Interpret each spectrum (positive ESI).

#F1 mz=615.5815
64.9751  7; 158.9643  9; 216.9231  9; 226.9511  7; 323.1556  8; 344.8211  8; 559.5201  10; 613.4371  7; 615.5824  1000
Composition C38H76N2NaO2+; not identified further. Another ion of the same compound would help confirm this. Retention time: 12.0 min.

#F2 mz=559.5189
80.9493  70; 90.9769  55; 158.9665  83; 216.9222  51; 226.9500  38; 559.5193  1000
Reads as inorganic or metal-containing ion. (p = 0.65). Retention time: 12.0 min.

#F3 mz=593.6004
90.9769  19; 158.9610  25; 216.9235  15; 226.9486  13; 309.3289  136; 310.3115  1000 "C20H40NO+"; 311.3137  201; 312.3173  37; 327.3368  287 "C20H43N2O+"; 328.3422  72; 338.3459  13; 590.4351  23; 591.3295  14; 591.3982  17; 593.6057  58 "C38H77N2O2+ precursor"
Tentative composition C38H77N2O2+. The call may need more than this one scan. (p = 0.67). Retention time: 12.0 min.
Candidates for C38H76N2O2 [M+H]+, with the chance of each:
CCCCCCCCCCCCCCCCCC(=O)NCCNC(=O)CCCCCCCCCCCCCCCCC (45%)
N-(2-aminoethyl)-N-octadecanoyloctadecanamide, CCCCCCCCCCCCCCCCCC(=O)N(CCN)C(=O)CCCCCCCCCCCCCCCCC (3%)
other (52%)

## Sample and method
Sample origin: Acinonyx jubatus
MS platform: maXis
Study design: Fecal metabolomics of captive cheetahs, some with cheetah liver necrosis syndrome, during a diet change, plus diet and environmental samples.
Run details: health: healthy; material: feces
Dataset: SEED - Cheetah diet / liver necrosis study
Keywords: cheetah, liver, diet, food, fecal
